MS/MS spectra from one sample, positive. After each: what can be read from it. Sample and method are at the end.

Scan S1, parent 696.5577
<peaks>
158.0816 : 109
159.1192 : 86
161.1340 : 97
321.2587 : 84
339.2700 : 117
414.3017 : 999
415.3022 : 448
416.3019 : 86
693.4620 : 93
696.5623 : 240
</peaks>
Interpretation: Best ion formula, uncertain: C44H74NO5+. Eluted at 9.6 min.
Assigned peaks: 158.0816: C7H12NO3+ | 321.2587: C24H33+ | 339.2700: C24H35O+ | 414.3017: C26H40NO3+ | 696.5623: C44H74NO5+ precursor

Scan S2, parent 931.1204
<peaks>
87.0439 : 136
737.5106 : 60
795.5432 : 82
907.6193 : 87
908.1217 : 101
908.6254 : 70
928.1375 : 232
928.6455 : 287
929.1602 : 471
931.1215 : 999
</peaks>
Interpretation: Low-mass fragments fit 87.0439 C4H7O2+. No confident formula. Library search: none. Eluted at 9.6 min.

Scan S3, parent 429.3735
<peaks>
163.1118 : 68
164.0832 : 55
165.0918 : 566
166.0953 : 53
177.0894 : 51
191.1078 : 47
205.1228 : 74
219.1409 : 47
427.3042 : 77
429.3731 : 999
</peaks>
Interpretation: C29H49O2+; most likely C29H48O2 as [M+H]+. No structure assigned. Eluted at 9.7 min.
Assigned peaks: 163.1118: C11H15O+ | 165.0918: C10H13O2+ | 191.1078: C12H15O2+ | 205.1228: C13H17O2+ | 429.3731: C29H49O2+ precursor
Candidates for C29H48O2 [M+H]+, with the chance of each: C=C(C)CCCC(C)CCCC(C)CCCC1(C)CCc2c(C)c(O)c(C)c(C)c2O1 (0.30) | C=C(C)C(CCC(C)CCCC(C)C)CCC1(C)CCc2c(C)c(O)c(C)c(C)c2O1 (0.03) | other (0.67)

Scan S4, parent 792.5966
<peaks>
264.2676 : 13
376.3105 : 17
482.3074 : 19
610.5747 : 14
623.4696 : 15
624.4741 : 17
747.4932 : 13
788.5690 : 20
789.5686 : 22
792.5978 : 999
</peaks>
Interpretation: Best ion formula, uncertain: C44H83NNaO9+. Another ion of the same compound would help confirm this. Eluted at 9.7 min.

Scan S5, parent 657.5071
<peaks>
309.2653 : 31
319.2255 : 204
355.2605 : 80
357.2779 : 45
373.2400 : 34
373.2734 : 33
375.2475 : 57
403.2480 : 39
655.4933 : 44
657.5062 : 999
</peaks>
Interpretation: Best ion formula, uncertain: C39H70NaO6+. Eluted at 9.7 min.
Assigned peaks: 355.2605: C22H36NaO2+ | 403.2480: C22H36NaO5+ | 657.5062: C39H70NaO6+ precursor

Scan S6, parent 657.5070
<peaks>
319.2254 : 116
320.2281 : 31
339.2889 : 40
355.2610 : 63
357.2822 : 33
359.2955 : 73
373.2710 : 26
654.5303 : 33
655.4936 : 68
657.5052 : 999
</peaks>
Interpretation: Best ion formula, uncertain: C39H70NaO6+. Eluted at 9.7 min.

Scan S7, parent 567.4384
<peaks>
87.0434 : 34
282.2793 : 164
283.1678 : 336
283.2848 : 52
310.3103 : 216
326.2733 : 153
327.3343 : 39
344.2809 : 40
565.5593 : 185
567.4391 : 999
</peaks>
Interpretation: Low-mass fragments fit 87.0434 C4H7O2+. No confident formula. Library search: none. Eluted at 9.7 min.

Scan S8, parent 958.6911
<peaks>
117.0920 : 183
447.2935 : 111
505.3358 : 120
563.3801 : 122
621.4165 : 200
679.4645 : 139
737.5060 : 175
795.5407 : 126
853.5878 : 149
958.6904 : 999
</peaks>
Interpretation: No confident formula. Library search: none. Eluted at 9.8 min.

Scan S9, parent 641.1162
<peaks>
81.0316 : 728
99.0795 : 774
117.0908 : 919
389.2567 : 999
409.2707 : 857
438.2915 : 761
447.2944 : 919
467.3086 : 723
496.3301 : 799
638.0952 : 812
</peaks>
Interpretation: Best ion formula, uncertain: C30H25O16+. This scan alone may not settle the call. Some main peaks are unassigned, so the spectrum may be mixed. Eluted at 9.8 min.

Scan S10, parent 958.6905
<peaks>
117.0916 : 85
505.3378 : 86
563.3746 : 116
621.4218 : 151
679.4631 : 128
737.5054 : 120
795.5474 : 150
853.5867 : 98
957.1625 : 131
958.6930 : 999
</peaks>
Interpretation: Low-mass fragments fit 117.0916 C6H13O2+. No confident formula. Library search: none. Eluted at 9.8 min.

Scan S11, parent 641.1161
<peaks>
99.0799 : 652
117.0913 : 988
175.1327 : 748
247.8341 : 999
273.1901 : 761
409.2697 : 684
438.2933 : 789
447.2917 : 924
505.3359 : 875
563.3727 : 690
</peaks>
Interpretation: Best ion formula, uncertain: C30H25O16+. This scan alone may not settle the call. Some main peaks are unassigned, so the spectrum may be mixed. Eluted at 9.8 min.

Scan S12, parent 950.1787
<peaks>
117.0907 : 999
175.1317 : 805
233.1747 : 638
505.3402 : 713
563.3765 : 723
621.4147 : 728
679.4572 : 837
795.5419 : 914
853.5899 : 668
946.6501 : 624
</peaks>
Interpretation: No confident formula. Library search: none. Eluted at 9.8 min.

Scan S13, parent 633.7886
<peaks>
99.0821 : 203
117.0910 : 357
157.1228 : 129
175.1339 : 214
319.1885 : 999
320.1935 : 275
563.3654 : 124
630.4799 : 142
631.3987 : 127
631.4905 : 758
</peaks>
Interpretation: Low-mass fragments fit 157.1228 C9H17O2+. No confident formula. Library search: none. Eluted at 9.8 min.

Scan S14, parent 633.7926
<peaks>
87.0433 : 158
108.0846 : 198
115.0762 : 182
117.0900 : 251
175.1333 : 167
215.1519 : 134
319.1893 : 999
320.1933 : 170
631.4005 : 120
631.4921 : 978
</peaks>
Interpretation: Low-mass fragments fit 115.0762 C6H11O2+, 87.0433 C4H7O2+. No confident formula. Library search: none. Eluted at 9.8 min.

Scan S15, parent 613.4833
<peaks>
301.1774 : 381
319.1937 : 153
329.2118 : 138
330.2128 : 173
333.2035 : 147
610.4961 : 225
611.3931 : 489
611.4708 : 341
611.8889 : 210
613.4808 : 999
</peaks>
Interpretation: Best ion formula, uncertain: C39H65O5+. This scan alone may not settle the call. Eluted at 9.8 min.

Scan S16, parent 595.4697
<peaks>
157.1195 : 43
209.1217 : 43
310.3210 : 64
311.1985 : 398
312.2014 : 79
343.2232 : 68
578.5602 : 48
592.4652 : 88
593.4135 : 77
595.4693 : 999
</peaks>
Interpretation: Best ion formula, uncertain: C39H63O4+. This scan alone may not settle the call. Eluted at 9.8 min.

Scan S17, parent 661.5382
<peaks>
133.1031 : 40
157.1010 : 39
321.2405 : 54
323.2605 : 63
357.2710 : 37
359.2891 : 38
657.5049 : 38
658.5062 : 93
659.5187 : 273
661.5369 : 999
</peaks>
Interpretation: Low-mass fragments fit 157.1010 C12H13+. No confident formula. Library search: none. Eluted at 9.9 min.

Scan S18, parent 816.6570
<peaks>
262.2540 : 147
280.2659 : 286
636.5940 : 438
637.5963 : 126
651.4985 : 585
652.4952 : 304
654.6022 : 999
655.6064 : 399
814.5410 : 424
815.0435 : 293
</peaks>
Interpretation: Best ion formula, uncertain: C46H90NO10+. This scan alone may not settle the call. Eluted at 9.9 min.

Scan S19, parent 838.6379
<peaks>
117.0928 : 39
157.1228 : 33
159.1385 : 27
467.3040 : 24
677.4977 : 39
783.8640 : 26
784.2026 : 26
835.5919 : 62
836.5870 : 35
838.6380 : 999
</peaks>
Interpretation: Composition C46H89NNaO10+; not identified further. Another ion of the same compound would help confirm this. Eluted at 9.9 min.

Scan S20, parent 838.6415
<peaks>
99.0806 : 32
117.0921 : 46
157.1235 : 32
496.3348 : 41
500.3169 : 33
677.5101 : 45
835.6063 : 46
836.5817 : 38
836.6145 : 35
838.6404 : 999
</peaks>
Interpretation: Best ion formula, uncertain: C46H89NNaO10+. Another ion of the same compound would help confirm this. Eluted at 9.9 min.

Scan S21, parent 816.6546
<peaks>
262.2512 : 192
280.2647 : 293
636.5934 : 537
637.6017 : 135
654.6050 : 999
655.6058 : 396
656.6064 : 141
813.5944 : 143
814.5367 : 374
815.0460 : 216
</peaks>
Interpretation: Tentatively the lipid HexCer 40:1;O4 (C46H89NO10, [M+H]+). Eluted at 9.9 min.
Assigned peaks: 280.2647: C18H34NO+ | 636.5934: C40H78NO4+ (C6H12O6 lost) | 654.6050: C40H80NO5+ (C6H10O5 lost)

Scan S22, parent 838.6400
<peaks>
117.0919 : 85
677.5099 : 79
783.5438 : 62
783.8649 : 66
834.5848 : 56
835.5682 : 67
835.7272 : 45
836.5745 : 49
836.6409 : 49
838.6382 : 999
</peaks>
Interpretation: Best ion formula, uncertain: C46H89NNaO10+. Another ion of the same compound would help confirm this. Eluted at 9.9 min.

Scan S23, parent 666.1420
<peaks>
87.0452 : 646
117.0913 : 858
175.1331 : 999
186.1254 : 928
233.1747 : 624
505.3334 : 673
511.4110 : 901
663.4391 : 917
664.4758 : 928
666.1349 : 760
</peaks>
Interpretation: Likely inorganic or metal-containing ion. This scan alone may not settle the call. Eluted at 9.9 min.

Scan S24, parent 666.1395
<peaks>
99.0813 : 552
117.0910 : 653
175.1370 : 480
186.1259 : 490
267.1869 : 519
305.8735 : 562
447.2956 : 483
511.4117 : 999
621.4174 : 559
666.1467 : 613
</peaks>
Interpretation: Likely inorganic or metal-containing ion. This scan alone may not settle the call. Eluted at 9.9 min.

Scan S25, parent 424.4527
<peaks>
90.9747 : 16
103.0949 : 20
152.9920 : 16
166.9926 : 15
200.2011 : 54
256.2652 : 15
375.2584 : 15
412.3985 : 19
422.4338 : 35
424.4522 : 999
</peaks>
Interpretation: Best ion formula, uncertain: C28H58NO+. This scan alone may not settle the call. Eluted at 9.9 min.

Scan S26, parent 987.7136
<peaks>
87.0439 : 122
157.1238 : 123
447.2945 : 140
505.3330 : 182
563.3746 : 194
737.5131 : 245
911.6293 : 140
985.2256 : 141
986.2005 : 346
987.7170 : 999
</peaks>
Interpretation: Low-mass fragments fit 87.0439 C4H7O2+. No confident formula. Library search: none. Eluted at 9.9 min.

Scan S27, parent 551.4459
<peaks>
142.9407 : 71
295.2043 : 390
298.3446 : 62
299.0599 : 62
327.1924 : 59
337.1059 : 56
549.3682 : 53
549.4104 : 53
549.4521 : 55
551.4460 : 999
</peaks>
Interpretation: Best ion formula, uncertain: C37H59O3+. Eluted at 10.0 min.

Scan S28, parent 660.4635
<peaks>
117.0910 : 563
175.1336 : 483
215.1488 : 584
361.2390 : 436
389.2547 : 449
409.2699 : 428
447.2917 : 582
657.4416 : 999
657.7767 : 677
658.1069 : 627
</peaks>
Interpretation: No confident formula. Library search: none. Eluted at 10.0 min.

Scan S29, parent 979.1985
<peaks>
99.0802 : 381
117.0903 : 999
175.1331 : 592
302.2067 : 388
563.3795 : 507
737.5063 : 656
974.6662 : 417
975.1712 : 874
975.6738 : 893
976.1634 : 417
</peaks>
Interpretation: No confident formula. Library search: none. Eluted at 10.0 min.

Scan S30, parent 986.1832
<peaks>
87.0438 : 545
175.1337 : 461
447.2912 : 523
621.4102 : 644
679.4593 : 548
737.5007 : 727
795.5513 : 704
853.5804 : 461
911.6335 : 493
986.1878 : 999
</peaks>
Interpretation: Low-mass fragments fit 87.0438 C4H7O2+. No confident formula. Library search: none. Eluted at 10.0 min.

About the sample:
Organism: Homo sapiens
Mass spectrometer: maXis
Preparation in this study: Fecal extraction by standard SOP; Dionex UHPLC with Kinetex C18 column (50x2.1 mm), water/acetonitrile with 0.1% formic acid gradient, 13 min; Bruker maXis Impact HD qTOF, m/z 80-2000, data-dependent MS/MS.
Material: feces
Title: Danone fermentation study
Keywords: fecal, fermentation, fermented foods
MassIVE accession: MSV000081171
